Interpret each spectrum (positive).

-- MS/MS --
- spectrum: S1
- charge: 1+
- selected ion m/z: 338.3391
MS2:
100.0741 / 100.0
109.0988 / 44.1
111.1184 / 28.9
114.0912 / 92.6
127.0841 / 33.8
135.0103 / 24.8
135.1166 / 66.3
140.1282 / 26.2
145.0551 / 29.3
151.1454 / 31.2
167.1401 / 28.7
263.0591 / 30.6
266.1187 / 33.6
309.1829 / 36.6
Ion formula C22H44NO+; adduct and structure open. This scan alone may not settle the call. Some main peaks are unassigned, so the spectrum may be mixed. RT = 1221 s CE 24.6.

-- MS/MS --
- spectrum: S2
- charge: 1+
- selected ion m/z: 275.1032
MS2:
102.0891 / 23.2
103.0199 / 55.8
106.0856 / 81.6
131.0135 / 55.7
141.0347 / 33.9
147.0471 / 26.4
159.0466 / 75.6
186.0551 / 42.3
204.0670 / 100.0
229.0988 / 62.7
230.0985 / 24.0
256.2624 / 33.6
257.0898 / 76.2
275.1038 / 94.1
By mass alone: 106.0856 C4H12NO2+. RT = 1223 s CE 20.

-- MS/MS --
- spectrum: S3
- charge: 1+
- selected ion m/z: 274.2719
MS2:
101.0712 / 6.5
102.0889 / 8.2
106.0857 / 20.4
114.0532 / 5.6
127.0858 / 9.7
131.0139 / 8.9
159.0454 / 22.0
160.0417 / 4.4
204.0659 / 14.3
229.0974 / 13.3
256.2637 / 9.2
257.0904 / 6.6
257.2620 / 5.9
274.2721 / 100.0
Ion C16H36NO2+, likely [M+H]+ of C16H35NO2; structure open. RT = 1227 s CE 19.

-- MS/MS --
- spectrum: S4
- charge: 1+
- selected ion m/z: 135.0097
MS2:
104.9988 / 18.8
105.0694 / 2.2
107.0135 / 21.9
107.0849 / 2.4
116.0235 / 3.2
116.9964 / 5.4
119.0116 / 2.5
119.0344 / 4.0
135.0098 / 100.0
Neutral losses: CH2O to 104.9988. RT = 1234 s CE 8.

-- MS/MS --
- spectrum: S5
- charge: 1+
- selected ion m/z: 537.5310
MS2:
281.0488 / 2.5
281.2920 / 7.6 C18H37N2+
282.2771 / 100.0 C18H36NO+
283.2791 / 6.7
299.3010 / 2.1
Tentatively N-[2-(hexadecanoylamino)ethyl]hexadecanamide, CCCCCCCCCCCCCCCC(=O)NCCNC(=O)CCCCCCCCCCCCCCC or a related isomer (C34H68N2O2, [M+H]+). (p = 0.67). RT = 1244 s CE 41.
Chance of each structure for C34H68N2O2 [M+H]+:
  N-[2-(hexadecanoylamino)ethyl]hexadecanamide, CCCCCCCCCCCCCCCC(=O)NCCNC(=O)CCCCCCCCCCCCCCC, p=67%
  none of these, p=33%

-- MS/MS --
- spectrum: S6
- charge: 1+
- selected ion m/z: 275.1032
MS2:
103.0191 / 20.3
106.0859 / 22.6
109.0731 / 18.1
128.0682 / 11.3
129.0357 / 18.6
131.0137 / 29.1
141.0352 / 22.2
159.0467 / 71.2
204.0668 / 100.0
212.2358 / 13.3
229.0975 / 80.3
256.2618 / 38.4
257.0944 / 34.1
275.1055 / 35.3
Neutral losses: CH2O2 to 229.0975. RT = 1245 s CE 20.

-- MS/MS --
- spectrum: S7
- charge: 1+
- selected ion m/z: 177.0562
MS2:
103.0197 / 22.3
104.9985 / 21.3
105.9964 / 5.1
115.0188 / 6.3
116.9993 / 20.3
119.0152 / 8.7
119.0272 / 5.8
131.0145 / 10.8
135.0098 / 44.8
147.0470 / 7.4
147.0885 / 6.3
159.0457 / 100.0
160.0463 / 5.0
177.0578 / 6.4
Reads as aluminium adduct ion (AlC5H12NO4+). (p = 0.73). RT = 1248 s CE 11.7.

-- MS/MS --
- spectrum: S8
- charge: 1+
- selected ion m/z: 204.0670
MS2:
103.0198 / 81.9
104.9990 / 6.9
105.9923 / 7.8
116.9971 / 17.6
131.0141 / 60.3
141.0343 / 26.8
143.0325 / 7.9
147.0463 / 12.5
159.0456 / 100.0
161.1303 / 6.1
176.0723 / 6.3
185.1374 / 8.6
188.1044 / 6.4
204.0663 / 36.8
Neutral losses: CH3NO to 159.0456. RT = 1253 s CE 14.

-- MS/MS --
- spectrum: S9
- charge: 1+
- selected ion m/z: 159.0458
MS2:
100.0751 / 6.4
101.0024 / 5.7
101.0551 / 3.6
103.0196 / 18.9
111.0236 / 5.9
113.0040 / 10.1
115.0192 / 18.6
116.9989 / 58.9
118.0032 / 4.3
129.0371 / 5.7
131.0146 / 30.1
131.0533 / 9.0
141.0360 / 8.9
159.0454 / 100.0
Neutral losses: H2O to 141.0360, C2H4 to 131.0146, C3H6 to 116.9989, C2H6O to 113.0040. RT = 1256 s CE 10.

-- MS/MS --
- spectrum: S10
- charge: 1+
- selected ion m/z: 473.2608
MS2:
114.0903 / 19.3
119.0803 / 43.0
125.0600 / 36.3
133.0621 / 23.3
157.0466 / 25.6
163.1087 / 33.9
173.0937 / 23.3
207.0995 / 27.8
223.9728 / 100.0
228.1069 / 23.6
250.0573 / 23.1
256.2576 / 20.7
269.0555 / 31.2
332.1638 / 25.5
By mass alone: 119.0803 C4H11N2O2+, 114.0903 C6H12NO+. RT = 1257 s CE 35.4.

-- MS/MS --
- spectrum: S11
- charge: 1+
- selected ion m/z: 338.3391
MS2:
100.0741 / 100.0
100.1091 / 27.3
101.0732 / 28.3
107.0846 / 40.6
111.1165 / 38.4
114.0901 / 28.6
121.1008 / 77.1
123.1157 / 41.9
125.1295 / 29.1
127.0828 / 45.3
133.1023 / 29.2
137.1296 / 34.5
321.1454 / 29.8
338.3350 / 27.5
Tentative composition C22H44NO+. Some main peaks are unassigned, so the spectrum may be mixed. RT = 1257 s CE 24.6.

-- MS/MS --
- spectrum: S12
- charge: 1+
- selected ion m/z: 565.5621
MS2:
100.0751 / 2.2
114.1074 / 2.2
120.9957 / 4.4
121.0989 / 2.1
126.0751 / 3.0
135.0096 / 2.9
266.1012 / 2.5
281.2943 / 6.1
282.2766 / 100.0 C18H36NO+
283.2814 / 4.1
309.3247 / 7.7
310.3078 / 91.4 C20H40NO+
311.3094 / 6.6
[M+H]+ of C36H72N2O2; probably N-[2-(hexadecanoylamino)ethyl]octadecanamide, CCCCCCCCCCCCCCCCCC(=O)NCCNC(=O)CCCCCCCCCCCCCCC or a near isomer. (p = 0.71). RT = 1257 s CE 43.
Chance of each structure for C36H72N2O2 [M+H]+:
  N-[2-(hexadecanoylamino)ethyl]octadecanamide, CCCCCCCCCCCCCCCCCC(=O)NCCNC(=O)CCCCCCCCCCCCCCC, p=71%
  none of these, p=29%

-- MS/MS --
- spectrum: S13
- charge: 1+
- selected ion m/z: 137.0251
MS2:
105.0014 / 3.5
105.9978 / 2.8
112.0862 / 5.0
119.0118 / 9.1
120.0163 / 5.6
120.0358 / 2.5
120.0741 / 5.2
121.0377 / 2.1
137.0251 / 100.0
Tentative composition C4H9O3S+. This scan alone may not settle the call. RT = 1258 s CE 8.5.

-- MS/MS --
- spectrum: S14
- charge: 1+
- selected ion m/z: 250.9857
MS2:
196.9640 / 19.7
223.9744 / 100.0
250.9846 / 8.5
Reads as inorganic or metal-containing ion. (p = 0.80). RT = 1260 s CE 18.

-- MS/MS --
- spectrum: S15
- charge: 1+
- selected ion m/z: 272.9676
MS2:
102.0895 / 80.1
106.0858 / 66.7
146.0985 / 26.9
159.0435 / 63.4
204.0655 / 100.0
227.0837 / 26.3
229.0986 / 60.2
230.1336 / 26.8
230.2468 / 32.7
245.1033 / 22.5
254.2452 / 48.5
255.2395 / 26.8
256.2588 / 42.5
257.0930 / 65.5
Not annotated. RT = 1267 s CE 19.

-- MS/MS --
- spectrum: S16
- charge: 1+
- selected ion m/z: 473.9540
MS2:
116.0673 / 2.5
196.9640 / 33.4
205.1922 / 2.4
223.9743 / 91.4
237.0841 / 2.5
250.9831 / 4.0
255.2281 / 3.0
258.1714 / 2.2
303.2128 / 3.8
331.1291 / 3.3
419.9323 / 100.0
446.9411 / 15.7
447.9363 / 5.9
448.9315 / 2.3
Reads as inorganic or metal-containing ion. (p = 0.80). RT = 1269 s CE 35.

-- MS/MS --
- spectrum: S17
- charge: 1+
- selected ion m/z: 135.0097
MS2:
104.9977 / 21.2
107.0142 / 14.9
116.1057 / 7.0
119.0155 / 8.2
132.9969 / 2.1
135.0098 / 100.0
Neutral losses: CO to 107.0142. RT = 1269 s CE 8.

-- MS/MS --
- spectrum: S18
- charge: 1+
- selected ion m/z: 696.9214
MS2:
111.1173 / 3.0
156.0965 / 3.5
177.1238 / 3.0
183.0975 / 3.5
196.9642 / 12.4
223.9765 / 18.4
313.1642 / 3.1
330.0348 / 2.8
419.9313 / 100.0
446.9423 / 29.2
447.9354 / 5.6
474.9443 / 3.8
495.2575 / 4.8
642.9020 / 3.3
Reads as inorganic or metal-containing ion. (p = 0.80). RT = 1270 s CE 53.

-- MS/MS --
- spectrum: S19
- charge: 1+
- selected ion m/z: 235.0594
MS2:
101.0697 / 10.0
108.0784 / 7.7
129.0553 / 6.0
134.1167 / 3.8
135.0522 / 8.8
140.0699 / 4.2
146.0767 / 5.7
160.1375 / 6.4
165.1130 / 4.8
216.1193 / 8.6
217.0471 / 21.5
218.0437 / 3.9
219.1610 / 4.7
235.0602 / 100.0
By mass alone: 101.0697 C4H9N2O+. RT = 1272 s CE 16.

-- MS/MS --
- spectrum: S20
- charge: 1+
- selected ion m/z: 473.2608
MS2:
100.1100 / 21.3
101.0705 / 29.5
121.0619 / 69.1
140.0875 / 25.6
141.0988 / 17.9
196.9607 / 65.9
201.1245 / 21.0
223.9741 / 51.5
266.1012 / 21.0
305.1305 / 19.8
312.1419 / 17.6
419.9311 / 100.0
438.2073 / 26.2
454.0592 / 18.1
By mass alone: 101.0705 C4H9N2O+. RT = 1277 s CE 35.4.

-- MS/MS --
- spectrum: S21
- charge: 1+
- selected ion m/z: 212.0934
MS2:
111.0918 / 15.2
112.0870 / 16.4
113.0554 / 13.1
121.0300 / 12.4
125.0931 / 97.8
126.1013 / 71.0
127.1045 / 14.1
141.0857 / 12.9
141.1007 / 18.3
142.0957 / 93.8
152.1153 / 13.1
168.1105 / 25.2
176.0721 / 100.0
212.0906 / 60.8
Neutral losses: 2 H2O to 176.0721, C3H9NO2 to 121.0300. By mass alone: 126.1013 C6H12N3+. RT = 1278 s CE 14.5.

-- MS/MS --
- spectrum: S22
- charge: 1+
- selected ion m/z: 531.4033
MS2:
104.9989 / 100.0 C3H5O2S+
115.0206 / 7.0 C5H7OS+
115.0836 / 4.4
119.0838 / 4.8 C9H11+
121.1019 / 4.5
135.0784 / 4.0
143.0134 / 18.6
143.0657 / 3.5
153.0565 / 3.9
171.1001 / 3.8
180.9969 / 3.4
193.1070 / 3.9
212.2326 / 4.2
284.2636 / 6.6
Tentative composition C30H59O5S+. (p = 0.59). RT = 1278 s CE 40.
Chance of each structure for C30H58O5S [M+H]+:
  Didodecyl 3,3'-sulphinylbispropionate, CCCCCCCCCCCCOC(=O)CC[S+]([O-])CCC(=O)OCCCCCCCCCCCC, p=38%
  none of these, p=62%

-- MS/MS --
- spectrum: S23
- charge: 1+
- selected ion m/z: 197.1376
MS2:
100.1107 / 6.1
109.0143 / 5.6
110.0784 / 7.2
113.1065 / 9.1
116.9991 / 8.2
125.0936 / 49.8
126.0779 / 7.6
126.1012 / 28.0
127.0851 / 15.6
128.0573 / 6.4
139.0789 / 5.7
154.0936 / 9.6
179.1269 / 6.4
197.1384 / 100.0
Ranked ion formulas (unconfirmed): C9H17N4O+, score 0.46. Neutral losses: H2O to 179.1269. By mass alone: 127.0851 C6H11N2O+, 126.1012 C6H12N3+, 113.1065 C6H13N2+, 100.1107 C6H14N+. RT = 1279 s CE 13.

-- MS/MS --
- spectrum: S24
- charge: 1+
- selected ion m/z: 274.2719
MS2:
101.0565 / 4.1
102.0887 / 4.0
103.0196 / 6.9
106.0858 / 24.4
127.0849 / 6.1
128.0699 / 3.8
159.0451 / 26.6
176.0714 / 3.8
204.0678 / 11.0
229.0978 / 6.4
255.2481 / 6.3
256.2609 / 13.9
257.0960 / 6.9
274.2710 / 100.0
Ion C16H36NO2+, likely [M+H]+ of C16H35NO2; structure open. RT = 1279 s CE 19.

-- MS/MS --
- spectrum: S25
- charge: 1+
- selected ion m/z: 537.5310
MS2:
281.2917 / 10.7 C18H37N2+
282.2769 / 100.0 C18H36NO+
283.2805 / 10.3
Tentatively N-[2-(hexadecanoylamino)ethyl]hexadecanamide, CCCCCCCCCCCCCCCC(=O)NCCNC(=O)CCCCCCCCCCCCCCC or a related isomer (C34H68N2O2, [M+H]+). (p = 0.67). RT = 1286 s CE 41.
Chance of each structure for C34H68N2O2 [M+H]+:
  N-[2-(hexadecanoylamino)ethyl]hexadecanamide, CCCCCCCCCCCCCCCC(=O)NCCNC(=O)CCCCCCCCCCCCCCC, p=67%
  none of these, p=33%

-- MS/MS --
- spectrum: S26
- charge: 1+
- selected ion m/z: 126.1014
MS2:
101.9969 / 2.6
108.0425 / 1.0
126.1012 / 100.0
Ion formula C6H12N3+; adduct and structure open. This scan alone may not settle the call. RT = 1287 s CE 8.

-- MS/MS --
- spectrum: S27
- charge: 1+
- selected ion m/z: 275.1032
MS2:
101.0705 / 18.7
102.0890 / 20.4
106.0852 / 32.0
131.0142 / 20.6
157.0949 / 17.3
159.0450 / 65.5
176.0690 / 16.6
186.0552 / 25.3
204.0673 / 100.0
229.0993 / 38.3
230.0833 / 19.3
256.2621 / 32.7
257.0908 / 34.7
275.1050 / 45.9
By mass alone: 106.0852 C4H12NO2+, 101.0705 C4H9N2O+. RT = 1289 s CE 20.

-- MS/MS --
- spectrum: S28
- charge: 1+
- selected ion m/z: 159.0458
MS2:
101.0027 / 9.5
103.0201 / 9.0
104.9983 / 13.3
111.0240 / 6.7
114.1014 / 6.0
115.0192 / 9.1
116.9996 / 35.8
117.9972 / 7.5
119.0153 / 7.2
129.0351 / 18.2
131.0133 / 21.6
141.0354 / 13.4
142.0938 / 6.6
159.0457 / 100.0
Neutral losses: H2O to 141.0354, C2H4 to 131.0133, CH2O to 129.0351, C3H6 to 116.9996. RT = 1291 s CE 10.

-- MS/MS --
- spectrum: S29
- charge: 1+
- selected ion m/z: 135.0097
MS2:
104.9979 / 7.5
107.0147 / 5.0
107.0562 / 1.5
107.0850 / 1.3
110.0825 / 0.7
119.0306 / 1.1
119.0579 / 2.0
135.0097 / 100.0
Neutral losses: CO to 107.0147. RT = 1292 s CE 8.

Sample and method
Organism: Homo sapiens
Mass spectrometer: Agilent 6550 QTOF
Sample metadata: material: follicular fluid; method: HILIC positive mode; clinical group: unexplained infertility; sample source: Follicular fluid; fertility status: UI
Dataset: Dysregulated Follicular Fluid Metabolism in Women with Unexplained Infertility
